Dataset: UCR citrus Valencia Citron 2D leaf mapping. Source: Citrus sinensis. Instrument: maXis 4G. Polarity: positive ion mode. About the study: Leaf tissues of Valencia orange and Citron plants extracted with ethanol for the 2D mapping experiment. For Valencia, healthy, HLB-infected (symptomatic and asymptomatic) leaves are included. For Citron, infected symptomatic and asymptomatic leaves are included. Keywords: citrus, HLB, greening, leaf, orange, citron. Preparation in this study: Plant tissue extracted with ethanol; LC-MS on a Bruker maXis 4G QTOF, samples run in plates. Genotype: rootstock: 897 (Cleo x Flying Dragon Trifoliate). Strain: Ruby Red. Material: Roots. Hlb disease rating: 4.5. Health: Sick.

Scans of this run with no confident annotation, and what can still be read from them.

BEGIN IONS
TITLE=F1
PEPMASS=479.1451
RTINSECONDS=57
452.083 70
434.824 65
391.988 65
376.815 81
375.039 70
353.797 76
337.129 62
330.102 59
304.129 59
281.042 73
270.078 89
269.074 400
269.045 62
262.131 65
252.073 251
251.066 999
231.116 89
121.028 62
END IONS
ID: Composition C28H24NaO6+; not identified further. This scan alone may not settle the call.
Peak formulas, by exact mass: m/z 269.045 C15H9O5+; m/z 251.066 C14H12NaO3+; m/z 121.028 C7H5O2+

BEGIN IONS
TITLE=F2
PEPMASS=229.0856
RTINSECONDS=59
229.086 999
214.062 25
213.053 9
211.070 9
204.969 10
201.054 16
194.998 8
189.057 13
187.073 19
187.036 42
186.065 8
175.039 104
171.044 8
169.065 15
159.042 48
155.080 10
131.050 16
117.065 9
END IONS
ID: Ion C14H13O3+, likely [M+H]+ of C14H12O3; structure open. Class: Coumarins and derivatives. This scan alone may not settle the call.
Candidates for C14H12O3 [M+H]+, with the chance of each: Seselin, CC1(C)C=Cc2c(ccc3ccc(=O)oc23)O1 0.08; angenomalin, C=C(C)C1Cc2c(ccc3ccc(=O)oc23)O1 0.07; not listed 0.85
Peak formulas, by exact mass: m/z 229.086 C14H13O3+ (precursor); m/z 213.053 C13H9O3+ (loss of CH4); m/z 201.054 C12H9O3+ (loss of C2H4); m/z 175.039 C10H7O3+ (loss of C4H6); m/z 171.044 C11H7O2+ (loss of C3H6O); m/z 169.065 C12H9O+ (loss of C2H4O2); m/z 131.050 C9H7O+ (loss of C5H6O2)

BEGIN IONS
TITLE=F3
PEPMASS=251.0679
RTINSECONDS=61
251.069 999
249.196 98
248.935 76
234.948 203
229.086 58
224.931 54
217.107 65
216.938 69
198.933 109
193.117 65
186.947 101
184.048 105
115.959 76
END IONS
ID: Composition C14H12NaO3+; not identified further. This ion alone may not settle the call.

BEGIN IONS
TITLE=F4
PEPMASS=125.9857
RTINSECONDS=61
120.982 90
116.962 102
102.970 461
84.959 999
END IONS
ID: Probably not a sample metabolite as such: calcium adduct ion, CaC3H4NO2+.

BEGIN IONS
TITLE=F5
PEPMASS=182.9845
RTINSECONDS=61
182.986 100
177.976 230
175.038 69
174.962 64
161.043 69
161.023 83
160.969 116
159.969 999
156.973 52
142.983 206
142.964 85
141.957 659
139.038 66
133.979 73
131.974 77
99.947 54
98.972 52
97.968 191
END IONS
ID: Reads as inorganic or metal-containing ion.

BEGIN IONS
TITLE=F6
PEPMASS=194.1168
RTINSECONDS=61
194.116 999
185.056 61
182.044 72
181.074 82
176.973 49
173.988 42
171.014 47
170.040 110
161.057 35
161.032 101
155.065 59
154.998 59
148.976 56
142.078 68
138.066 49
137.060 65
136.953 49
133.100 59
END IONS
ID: Tentative composition C11H16NO2+. This scan alone may not settle the call.

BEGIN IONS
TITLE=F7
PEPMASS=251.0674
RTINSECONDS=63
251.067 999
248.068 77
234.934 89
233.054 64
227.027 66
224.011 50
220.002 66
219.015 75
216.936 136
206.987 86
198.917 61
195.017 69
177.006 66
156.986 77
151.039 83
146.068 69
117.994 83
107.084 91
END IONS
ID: Composition C14H12NaO3+; not identified further. This ion alone may not settle the call.

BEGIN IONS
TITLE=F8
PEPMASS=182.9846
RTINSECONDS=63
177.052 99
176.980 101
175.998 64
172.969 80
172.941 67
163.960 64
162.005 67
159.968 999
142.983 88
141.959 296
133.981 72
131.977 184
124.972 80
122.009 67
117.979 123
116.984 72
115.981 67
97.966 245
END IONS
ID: Reads as inorganic or metal-containing ion.

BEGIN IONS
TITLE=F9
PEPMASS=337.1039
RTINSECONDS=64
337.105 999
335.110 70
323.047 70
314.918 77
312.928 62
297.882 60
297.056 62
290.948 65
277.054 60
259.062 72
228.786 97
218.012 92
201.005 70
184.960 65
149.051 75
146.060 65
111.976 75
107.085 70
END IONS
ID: Tentative composition C18H18NaO5+. This ion alone may not settle the call.

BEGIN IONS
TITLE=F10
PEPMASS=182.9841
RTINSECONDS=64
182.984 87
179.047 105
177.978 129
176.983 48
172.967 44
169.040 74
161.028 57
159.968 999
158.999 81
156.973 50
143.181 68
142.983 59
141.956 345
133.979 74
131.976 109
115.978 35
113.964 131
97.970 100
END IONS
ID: Reads as inorganic or metal-containing ion.

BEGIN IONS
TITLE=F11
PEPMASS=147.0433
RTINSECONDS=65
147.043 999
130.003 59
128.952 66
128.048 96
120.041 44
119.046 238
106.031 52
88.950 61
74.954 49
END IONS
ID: Composition C9H7O2+; not identified further. This scan alone may not settle the call.

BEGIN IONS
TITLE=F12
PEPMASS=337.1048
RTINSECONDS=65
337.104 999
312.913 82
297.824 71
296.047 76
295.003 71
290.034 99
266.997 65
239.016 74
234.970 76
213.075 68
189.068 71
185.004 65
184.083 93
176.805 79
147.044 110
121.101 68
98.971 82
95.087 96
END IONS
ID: Tentative composition C18H18NaO5+. This ion alone may not settle the call.

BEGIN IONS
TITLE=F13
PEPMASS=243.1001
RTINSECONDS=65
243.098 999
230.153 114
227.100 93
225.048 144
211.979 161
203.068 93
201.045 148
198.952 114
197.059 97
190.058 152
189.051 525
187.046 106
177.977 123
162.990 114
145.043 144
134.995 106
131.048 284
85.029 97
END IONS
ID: Precursor loses C2H6O to 197.059. Fragments with one fitting formula: 85.029 C4H5O2+.

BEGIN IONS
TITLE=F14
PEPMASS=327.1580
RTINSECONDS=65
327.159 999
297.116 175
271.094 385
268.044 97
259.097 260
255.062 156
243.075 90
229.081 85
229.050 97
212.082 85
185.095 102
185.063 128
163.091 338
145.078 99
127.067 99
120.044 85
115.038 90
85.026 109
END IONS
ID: Tentative composition C20H23O4+.

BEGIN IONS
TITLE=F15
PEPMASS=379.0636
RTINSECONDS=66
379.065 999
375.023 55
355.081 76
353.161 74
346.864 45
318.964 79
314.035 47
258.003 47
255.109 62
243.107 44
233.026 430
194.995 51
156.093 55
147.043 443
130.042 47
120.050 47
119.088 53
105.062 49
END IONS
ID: Tentative composition C15H16NaO10+.
Candidates for C15H16O10 [M+Na]+, with the chance of each: Coumaroyl + C6H9O8, O=C(C=Cc1ccc(O)cc1)OC(C(=O)O)C(O)C(O)C(O)C(=O)O 0.31; not listed 0.69
Peak formulas, by exact mass: m/z 379.065 C15H16NaO10+ (precursor); m/z 233.026 C6H10NaO8+

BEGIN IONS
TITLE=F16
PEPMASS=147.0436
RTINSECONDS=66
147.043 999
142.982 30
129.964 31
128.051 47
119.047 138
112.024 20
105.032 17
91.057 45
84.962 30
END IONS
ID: Composition C9H7O2+; not identified further. This scan alone may not settle the call.

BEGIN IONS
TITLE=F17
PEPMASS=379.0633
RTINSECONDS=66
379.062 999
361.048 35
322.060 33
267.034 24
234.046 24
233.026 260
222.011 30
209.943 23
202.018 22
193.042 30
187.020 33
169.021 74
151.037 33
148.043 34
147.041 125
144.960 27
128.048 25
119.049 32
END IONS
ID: Tentative composition C15H16NaO10+. This scan alone may not settle the call.
Candidates for C15H16O10 [M+Na]+, with the chance of each: Coumaroyl + C6H9O8, O=C(C=Cc1ccc(O)cc1)OC(C(=O)O)C(O)C(O)C(O)C(=O)O 0.15; not listed 0.85
Peak formulas, by exact mass: m/z 379.062 C15H16NaO10+ (precursor); m/z 233.026 C6H10NaO8+; m/z 187.020 C5H8NaO6+; m/z 151.037 C6H8NaO3+; m/z 147.041 C7H8NaO2+; m/z 119.049 C8H7O+

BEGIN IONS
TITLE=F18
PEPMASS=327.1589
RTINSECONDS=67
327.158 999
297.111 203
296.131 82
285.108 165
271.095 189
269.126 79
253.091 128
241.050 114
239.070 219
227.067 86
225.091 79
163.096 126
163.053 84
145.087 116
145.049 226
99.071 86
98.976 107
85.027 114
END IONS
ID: Composition C20H23O4+; not identified further.

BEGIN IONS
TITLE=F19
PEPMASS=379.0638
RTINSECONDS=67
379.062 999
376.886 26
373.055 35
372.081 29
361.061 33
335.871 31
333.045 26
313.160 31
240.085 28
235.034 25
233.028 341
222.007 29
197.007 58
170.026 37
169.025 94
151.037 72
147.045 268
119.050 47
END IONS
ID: Tentatively Coumaroyl + C6H9O8, O=C(C=Cc1ccc(O)cc1)OC(C(=O)O)C(O)C(O)C(O)C(=O)O or a related isomer (C15H16O10, [M+Na]+). This scan alone may not settle the call.
Candidates for C15H16O10 [M+Na]+, with the chance of each: Coumaroyl + C6H9O8, O=C(C=Cc1ccc(O)cc1)OC(C(=O)O)C(O)C(O)C(O)C(=O)O 0.22; not listed 0.78
Peak formulas, by exact mass: m/z 379.062 C15H16NaO10+ (precursor); m/z 169.025 C9H6NaO2+; m/z 151.037 C6H8NaO3+; m/z 147.045 C9H7O2+; m/z 119.050 C8H7O+

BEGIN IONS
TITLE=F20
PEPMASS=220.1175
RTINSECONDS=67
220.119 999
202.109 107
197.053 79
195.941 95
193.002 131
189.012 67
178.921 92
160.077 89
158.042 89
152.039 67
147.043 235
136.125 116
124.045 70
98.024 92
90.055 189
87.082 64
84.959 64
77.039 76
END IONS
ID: Tentative composition C9H18NO5+.

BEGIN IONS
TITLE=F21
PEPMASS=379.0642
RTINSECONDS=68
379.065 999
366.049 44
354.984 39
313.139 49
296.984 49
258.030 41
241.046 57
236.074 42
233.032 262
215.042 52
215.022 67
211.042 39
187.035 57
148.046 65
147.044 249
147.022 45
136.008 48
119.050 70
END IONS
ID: Tentative composition C15H16NaO10+. This scan alone may not settle the call.

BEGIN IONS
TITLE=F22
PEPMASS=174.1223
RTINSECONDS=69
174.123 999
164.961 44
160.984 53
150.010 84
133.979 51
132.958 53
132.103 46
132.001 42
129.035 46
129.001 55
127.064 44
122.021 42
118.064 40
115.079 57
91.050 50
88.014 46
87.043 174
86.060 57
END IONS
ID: Fragments with one fitting formula: 87.043 C4H7O2+, 86.060 C4H8NO+.

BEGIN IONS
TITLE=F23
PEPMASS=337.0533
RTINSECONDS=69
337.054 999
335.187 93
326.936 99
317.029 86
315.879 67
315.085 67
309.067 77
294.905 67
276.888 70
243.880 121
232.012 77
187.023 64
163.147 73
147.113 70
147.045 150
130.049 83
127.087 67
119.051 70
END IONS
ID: Composition C13H14NaO9+; not identified further. This ion alone may not settle the call.

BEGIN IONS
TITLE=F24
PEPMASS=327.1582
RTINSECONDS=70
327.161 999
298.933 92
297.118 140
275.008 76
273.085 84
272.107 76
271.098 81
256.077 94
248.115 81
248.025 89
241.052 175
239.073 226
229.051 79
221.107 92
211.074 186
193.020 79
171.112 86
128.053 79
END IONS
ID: Tentative composition C20H23O4+.

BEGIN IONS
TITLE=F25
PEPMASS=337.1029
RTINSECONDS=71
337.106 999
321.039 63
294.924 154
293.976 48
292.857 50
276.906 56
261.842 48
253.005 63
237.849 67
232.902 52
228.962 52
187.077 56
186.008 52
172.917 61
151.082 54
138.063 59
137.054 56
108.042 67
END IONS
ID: Composition C18H18NaO5+; not identified further. This ion alone may not settle the call.
